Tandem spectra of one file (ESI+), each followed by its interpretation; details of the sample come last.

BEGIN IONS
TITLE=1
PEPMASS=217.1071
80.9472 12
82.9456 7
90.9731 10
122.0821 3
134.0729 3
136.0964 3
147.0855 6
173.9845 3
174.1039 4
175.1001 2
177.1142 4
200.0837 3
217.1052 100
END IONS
Likely inorganic or metal-containing ion. This scan alone may not settle the call. RT 583 s.

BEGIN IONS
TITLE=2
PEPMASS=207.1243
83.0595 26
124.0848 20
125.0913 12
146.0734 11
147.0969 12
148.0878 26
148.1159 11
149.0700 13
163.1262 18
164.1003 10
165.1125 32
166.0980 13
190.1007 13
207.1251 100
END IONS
Ion formula C10H15N4O+; adduct and structure open. RT 571 s.

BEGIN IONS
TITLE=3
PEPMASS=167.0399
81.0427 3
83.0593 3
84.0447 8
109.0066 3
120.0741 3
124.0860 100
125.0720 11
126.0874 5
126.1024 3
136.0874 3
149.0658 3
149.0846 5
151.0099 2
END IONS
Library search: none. No formula scored well. RT 588 s.

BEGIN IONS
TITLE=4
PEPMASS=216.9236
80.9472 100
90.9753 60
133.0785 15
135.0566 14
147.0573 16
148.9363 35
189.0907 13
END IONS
Likely salt cluster ion: C2O2ClF3Na3+. RT 581 s.

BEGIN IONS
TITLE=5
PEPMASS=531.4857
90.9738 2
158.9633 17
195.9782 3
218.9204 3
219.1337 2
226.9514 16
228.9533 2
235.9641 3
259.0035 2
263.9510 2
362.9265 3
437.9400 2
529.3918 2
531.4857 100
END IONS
Ion formula C32H64N2NaO2+; adduct and structure open. This ion alone may not settle the call. RT 575 s.

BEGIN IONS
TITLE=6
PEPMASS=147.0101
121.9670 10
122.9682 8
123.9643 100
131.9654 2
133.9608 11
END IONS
Likely inorganic or metal-containing ion. RT 584 s.

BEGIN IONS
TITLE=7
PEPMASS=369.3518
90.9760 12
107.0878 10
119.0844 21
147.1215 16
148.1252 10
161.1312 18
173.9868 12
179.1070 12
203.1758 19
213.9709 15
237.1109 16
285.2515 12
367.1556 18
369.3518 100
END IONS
Ion formula C27H45+; adduct and structure open. This scan alone may not settle the call. RT 570 s.

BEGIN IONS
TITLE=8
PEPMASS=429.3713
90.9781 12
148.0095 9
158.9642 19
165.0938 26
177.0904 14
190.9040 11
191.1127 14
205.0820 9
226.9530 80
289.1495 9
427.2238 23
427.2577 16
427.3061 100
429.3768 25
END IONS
Ion formula C29H49O2+; adduct and structure open. This scan alone may not settle the call. Much of the strong signal is not assigned to this ion. RT 572 s.

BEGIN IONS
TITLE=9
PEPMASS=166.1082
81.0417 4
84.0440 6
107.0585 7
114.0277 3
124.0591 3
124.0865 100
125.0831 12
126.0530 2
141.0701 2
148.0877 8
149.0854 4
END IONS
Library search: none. No formula scored well. RT 572 s.

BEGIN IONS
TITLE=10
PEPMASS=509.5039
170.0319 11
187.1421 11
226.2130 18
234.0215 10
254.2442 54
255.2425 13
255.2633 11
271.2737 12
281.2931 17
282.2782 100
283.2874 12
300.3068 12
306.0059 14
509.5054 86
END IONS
[M+H]+ of C32H64N2O2; a weak lead is N-[2-(tetradecanoylamino)ethyl]hexadecanamide, CCCCCCCCCCCCCCCC(=O)NCCNC(=O)CCCCCCCCCCCCC or something close to it. This scan alone may not settle the call. RT 577 s.
Possible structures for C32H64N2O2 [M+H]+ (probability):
  N-[2-(tetradecanoylamino)ethyl]hexadecanamide, CCCCCCCCCCCCCCCC(=O)NCCNC(=O)CCCCCCCCCCCCC, p=0.68
  none of these, p=0.32
Peak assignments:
  255.2425 = C15H31N2O+
  271.2737 = C16H35N2O+
  281.2931 = C18H37N2+
  282.2782 = C18H36NO+
  509.5054 = C32H65N2O2+ precursor

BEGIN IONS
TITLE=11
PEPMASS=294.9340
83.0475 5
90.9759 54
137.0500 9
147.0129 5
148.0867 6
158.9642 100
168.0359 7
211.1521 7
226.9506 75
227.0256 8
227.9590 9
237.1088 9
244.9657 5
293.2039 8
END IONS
Likely inorganic or metal-containing ion. This scan alone may not settle the call. RT 598 s.

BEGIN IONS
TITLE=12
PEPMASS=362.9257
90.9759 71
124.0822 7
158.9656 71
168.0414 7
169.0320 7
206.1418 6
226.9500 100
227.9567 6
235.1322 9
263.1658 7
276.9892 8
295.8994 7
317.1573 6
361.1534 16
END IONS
Likely inorganic or metal-containing ion. RT 577 s.

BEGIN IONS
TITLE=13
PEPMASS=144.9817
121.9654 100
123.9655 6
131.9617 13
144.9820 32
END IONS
Likely inorganic or metal-containing ion. RT 598 s.

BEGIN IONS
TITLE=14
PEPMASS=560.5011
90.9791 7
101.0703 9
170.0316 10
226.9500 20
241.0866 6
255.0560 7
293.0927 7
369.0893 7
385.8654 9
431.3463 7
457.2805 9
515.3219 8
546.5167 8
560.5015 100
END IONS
Tentative composition C36H66NO3+. This scan alone may not settle the call. RT 587 s.

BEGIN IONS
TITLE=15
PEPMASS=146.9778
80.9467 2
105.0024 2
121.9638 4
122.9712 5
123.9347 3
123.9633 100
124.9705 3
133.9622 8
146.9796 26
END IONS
Likely inorganic or metal-containing ion. RT 590 s.

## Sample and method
Sample origin: Homo sapiens
MS platform: impact
Study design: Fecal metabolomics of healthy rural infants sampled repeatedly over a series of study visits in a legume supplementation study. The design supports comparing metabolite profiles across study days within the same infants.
Sample metadata: material: feces; time: day 2; extract: ethanol-water (9:1); clinical group: healthy; method: C18 reverse phase, ESI positive, Maxis Impact HD
Data set: Malawi Legume Study
